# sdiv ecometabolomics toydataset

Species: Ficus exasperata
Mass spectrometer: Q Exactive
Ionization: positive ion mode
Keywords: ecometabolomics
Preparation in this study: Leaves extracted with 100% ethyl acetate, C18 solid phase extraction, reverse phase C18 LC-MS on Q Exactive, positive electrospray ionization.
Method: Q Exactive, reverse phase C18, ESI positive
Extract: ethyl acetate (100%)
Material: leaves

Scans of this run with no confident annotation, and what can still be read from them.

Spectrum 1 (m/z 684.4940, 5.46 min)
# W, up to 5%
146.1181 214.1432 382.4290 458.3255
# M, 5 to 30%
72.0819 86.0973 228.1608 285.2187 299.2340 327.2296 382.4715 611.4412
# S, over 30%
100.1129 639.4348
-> Neutral losses: C2H7N to 639.4348. Low-mass fragments fit 100.1129 C6H14N+, 86.0973 C5H12N+, 72.0819 C4H10N+. Formula: undetermined. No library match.

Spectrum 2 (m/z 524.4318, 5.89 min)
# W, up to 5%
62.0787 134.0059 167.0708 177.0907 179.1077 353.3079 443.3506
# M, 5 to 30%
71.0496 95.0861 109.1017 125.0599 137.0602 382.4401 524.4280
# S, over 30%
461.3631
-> Best ion formula, uncertain: C31H58NO5+.
Peaks:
- m/z 524.4280 precursor
- m/z 461.3631 C29H49O4+ (C2H9NO lost)
- m/z 443.3506 C29H47O3+ (C2H11NO2 lost)
- m/z 353.3079 C22H41O3+
- m/z 179.1077 C11H15O2+
- m/z 177.0907 C11H13O2+
- m/z 167.0708 C9H11O3+
- m/z 137.0602 C8H9O2+
- m/z 125.0599 C7H9O2+
- m/z 109.1017 C8H13+
- m/z 95.0861 C7H11+
- m/z 71.0496 C4H7O+

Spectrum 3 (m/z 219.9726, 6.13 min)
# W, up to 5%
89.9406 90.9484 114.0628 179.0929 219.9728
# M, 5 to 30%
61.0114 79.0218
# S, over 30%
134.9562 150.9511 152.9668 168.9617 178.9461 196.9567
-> Likely inorganic or metal-containing ion.

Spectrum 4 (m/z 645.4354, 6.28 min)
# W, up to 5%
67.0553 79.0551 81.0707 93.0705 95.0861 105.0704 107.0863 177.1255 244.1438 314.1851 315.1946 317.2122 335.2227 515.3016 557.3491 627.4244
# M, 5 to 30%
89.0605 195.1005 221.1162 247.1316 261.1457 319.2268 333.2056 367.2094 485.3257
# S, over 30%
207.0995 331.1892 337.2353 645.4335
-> Low-mass fragments fit 89.0605 C4H9O2+. Ranked ion formulas (unconfirmed): C36H62NaO8+, score 0.38. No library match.

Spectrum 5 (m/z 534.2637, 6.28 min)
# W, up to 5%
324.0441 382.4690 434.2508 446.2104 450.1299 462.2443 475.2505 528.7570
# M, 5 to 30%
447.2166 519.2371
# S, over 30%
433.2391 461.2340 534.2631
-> Ranked ion formulas (unconfirmed): C35H36NO4+, score 0.09. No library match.

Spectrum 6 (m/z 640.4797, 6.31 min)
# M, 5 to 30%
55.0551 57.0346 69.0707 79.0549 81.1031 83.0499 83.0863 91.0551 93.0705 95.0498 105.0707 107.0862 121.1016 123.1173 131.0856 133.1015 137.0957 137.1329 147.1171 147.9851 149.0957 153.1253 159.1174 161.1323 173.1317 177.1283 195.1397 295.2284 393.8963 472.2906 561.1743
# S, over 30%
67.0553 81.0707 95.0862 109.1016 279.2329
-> Low-mass fragments fit 159.1174 C12H15+, 107.0862 C8H11+, 105.0707 C8H9+, 95.0862 C7H11+, 93.0705 C7H9+, 91.0551 C7H7+, 83.0863 C6H11+, 81.0707 C6H9+, 79.0549 C6H7+, 69.0707 C5H9+, 67.0553 C5H7+, 57.0346 C3H5O+, 55.0551 C4H7+. Ranked ion formulas (unconfirmed): C36H66NO8+, score 0.33. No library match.

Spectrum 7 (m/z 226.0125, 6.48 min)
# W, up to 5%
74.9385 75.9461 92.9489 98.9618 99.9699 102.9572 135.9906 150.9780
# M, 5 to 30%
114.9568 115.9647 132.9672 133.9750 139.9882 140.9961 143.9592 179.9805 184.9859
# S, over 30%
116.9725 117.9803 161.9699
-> Likely inorganic or metal-containing ion.

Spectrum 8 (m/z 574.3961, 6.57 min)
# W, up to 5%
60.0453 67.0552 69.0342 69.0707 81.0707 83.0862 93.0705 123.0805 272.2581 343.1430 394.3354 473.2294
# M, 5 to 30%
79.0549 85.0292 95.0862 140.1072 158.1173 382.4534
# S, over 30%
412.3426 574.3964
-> Neutral losses: C6H10O5 to 412.3426. Low-mass fragments fit 95.0862 C7H11+, 85.0292 C4H5O2+, 79.0549 C6H7+. Ranked ion formulas (unconfirmed): C30H56NO9+, score 0.38. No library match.

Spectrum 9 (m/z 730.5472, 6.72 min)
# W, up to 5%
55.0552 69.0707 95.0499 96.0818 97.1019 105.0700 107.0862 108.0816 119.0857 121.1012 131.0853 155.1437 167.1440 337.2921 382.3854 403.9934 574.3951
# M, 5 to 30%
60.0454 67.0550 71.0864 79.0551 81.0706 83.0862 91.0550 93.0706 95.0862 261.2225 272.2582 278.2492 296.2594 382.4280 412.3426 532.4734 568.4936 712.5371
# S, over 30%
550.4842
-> C40H76NO10+; most likely C40H75NO10 as [M+H]+. No structure assigned.
Peaks:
- m/z 712.5371 C40H74NO9+ (H2O lost)
- m/z 574.3951 C30H56NO9+
- m/z 568.4936 C34H66NO5+
- m/z 550.4842 C34H64NO4+
- m/z 532.4734 C34H62NO3+
- m/z 412.3426 C24H46NO4+
- m/z 296.2594 C18H34NO2+
- m/z 278.2492 C18H32NO+
- m/z 272.2582 C16H34NO2+
- m/z 261.2225 C18H29O+
- m/z 95.0862 C7H11+
- m/z 93.0706 C7H9+
- m/z 91.0550 C7H7+
- m/z 83.0862 C6H11+
- m/z 81.0706 C6H9+
- m/z 79.0551 C6H7+
- m/z 71.0864 C5H11+
- m/z 69.0707 C5H9+
- m/z 67.0550 C5H7+
- m/z 60.0454 C2H6NO+
- m/z 55.0552 C4H7+

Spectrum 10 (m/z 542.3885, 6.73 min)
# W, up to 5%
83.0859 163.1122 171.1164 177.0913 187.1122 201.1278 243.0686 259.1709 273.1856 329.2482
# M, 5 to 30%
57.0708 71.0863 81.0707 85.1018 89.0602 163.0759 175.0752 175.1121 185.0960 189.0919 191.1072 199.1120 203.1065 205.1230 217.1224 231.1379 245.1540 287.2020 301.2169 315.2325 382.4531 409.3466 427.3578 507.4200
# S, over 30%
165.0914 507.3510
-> Neutral losses: H2O + NH3 to 507.3510. Low-mass fragments fit 89.0602 C4H9O2+, 85.1018 C6H13+, 81.0707 C6H9+, 71.0863 C5H11+, 57.0708 C4H9+. Ranked ion formulas (unconfirmed): C30H56NO5S+, score 0.16. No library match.

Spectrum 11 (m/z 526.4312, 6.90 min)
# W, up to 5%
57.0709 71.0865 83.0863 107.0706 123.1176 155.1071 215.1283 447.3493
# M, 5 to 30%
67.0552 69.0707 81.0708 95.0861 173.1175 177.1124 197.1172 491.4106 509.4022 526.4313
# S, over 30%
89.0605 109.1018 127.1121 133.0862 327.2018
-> C27H60NO8+; most likely C27H56O8 as [M+NH4]+. No structure assigned.
Peaks:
- m/z 526.4313 precursor
- m/z 509.4022 C27H57O8+ (NH3 lost)
- m/z 327.2018 C14H31O8+
- m/z 215.1283 C11H19O4+
- m/z 197.1172 C11H17O3+
- m/z 173.1175 C9H17O3+
- m/z 155.1071 C9H15O2+
- m/z 127.1121 C8H15O+
- m/z 109.1018 C8H13+
- m/z 95.0861 C7H11+
- m/z 81.0708 C6H9+
- m/z 69.0707 C5H9+
- m/z 67.0552 C5H7+
Ranked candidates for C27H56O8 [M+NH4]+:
- CCCCCCCCCCCCCOCCOCCOCCOCCOCCOCCOCCO (0.30)
- CC(C)CCCCCCCCCCOCCOCCOCCOCCOCCOCCOCCO (0.06)
- not listed (0.64)

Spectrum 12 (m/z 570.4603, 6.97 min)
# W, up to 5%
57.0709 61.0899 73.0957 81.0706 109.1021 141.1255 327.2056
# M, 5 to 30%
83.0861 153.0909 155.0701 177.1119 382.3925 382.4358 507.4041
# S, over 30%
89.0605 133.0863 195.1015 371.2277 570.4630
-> C29H64NO9+; most likely C29H60O9 as [M+NH4]+. No structure assigned. This scan alone may not settle the call.
Peaks:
- m/z 570.4630 precursor
- m/z 371.2277 C16H35O9+
- m/z 195.1015 C11H15O3+
- m/z 177.1119 C8H17O4+
- m/z 155.0701 C8H11O3+
- m/z 153.0909 C9H13O2+
- m/z 133.0863 C6H13O3+
- m/z 89.0605 C4H9O2+
- m/z 83.0861 C6H11+
Ranked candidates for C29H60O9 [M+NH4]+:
- CCCCCCCCCCCC(C)OCCOCCOCCOCCOCCOCCOCCOCCO (0.21)
- CCCCCCCCCCCCCOCCOCCOCCOCCOCCOCCOCCOCCO (0.11)
- CCCCCCCCCCC(CC)OCCOCCOCCOCCOCCOCCOCCOCCO (in silico) (0.03)
- CCCCCCC(CCCCCC)OCCOCCOCCOCCOCCOCCOCCOCCO (in silico) (0.03)
- not listed (0.62)

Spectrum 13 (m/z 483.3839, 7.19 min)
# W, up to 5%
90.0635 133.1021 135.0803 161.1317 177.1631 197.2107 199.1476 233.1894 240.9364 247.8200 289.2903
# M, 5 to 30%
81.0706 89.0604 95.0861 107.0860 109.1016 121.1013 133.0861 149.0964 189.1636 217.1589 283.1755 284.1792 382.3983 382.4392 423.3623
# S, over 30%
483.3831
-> The ion is C32H51O3+. Likely class: Prenol lipids. This scan alone may not settle the call.
Peaks:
- m/z 483.3831 precursor
- m/z 423.3623 C30H47O+ (C2H4O2 lost)
- m/z 289.2903 C21H37+
- m/z 233.1894 C16H25O+
- m/z 217.1589 C15H21O+
- m/z 199.1476 C15H19+
- m/z 189.1636 C14H21+
- m/z 177.1631 C13H21+
- m/z 161.1317 C12H17+
- m/z 149.0964 C10H13O+
- m/z 135.0803 C9H11O+
- m/z 133.1021 C10H13+
- m/z 121.1013 C9H13+
- m/z 109.1016 C8H13+
- m/z 107.0860 C8H11+
- m/z 95.0861 C7H11+
- m/z 81.0706 C6H9+
Ranked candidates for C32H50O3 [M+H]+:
- CC(=O)OC1CCC2(C)C3=CC(=O)C4C5CC(C)(C)CCC5(C)CCC4(C)C3(C)CCC2C1(C)C (0.10)
- C=C(C)C1CCC2(COC(C)=O)CCC3(C)C(CCC4C5(C)CCC(=O)C(C)(C)C5CCC43C)C12 (0.07)
- CC(=O)OC1CCC2(C)C(CCC3(C)C2C(=O)C=C2C4C(C)C(C)CCC4(C)CCC23C)C1(C)C (0.05)
- CC(=O)OC1CCC2(C)C(CCC3(C)C2C(=O)C=C2C4CC(C)(C)CCC4(C)CCC23C)C1(C)C (0.03)
- not listed (0.75)

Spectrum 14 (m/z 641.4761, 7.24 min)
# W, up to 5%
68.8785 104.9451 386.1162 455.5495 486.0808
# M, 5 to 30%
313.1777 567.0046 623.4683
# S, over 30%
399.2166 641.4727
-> Best ion formula, uncertain: C40H65O6+.
Peaks:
- m/z 641.4727 precursor
- m/z 623.4683 C40H63O5+ (H2O lost)
- m/z 399.2166 C24H31O5+
- m/z 313.1777 C20H25O3+

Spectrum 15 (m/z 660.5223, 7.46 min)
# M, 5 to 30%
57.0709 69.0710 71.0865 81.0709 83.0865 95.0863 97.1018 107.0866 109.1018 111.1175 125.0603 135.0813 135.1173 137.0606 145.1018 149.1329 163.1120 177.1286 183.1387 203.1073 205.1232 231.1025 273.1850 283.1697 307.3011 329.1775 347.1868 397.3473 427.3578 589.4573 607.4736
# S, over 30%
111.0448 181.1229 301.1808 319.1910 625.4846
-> Best ion formula, uncertain: C40H70NO6+.
Peaks:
- m/z 625.4846 C40H65O5+ (H2O + NH3 lost)
- m/z 607.4736 C40H63O4+ (2 H2O + NH3 lost)
- m/z 589.4573 C40H61O3+ (H9NO3 lost)
- m/z 427.3578 C29H47O2+
- m/z 397.3473 C28H45O+
- m/z 347.1868 C20H27O5+
- m/z 329.1775 C20H25O4+
- m/z 319.1910 C19H27O4+
- m/z 307.3011 C21H39O+
- m/z 301.1808 C19H25O3+
- m/z 283.1697 C19H23O2+
- m/z 273.1850 C18H25O2+
- m/z 231.1025 C14H15O3+
- m/z 205.1232 C13H17O2+
- m/z 203.1073 C13H15O2+
- m/z 183.1387 C11H19O2+
- m/z 181.1229 C11H17O2+
- m/z 177.1286 C12H17O+
- m/z 163.1120 C11H15O+
- m/z 149.1329 C11H17+
- m/z 145.1018 C11H13+
- m/z 137.0606 C8H9O2+
- m/z 135.1173 C10H15+
- m/z 135.0813 C9H11O+
- m/z 125.0603 C7H9O2+
- m/z 111.1175 C8H15+
- m/z 111.0448 C6H7O2+
- m/z 109.1018 C8H13+
- m/z 107.0866 C8H11+
- m/z 97.1018 C7H13+
- m/z 95.0863 C7H11+
- m/z 83.0865 C6H11+
- m/z 81.0709 C6H9+
- m/z 71.0865 C5H11+
- m/z 69.0710 C5H9+
- m/z 57.0709 C4H9+
Ranked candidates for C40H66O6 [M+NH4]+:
- Cc1c(C)c2c(c(C)c1OCC(=O)CC(CCC(=O)C(C)C)C(=O)O)CCC(C)(CCCC(C)CCCC(C)CCCC(C)C)O2 (0.11)
- not listed (0.89)

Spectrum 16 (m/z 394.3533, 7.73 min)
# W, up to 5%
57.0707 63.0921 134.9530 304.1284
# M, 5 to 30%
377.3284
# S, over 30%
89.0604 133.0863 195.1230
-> C21H48NO5+; most likely C21H44O5 as [M+NH4]+. No structure assigned. This scan alone may not settle the call.
Peaks:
- m/z 377.3284 C21H45O5+ (NH3 lost)
- m/z 195.1230 C8H19O5+
- m/z 57.0707 C4H9+
Ranked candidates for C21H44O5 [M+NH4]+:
- 2-[2-[2-(2-tridecoxyethoxy)ethoxy]ethoxy]ethanol, CCCCCCCCCCCCCOCCOCCOCCOCCO (0.13)
- CCCCCCCCCCCC(C)OCCOCCOCCOCCO (in silico) (0.03)
- not listed (0.84)
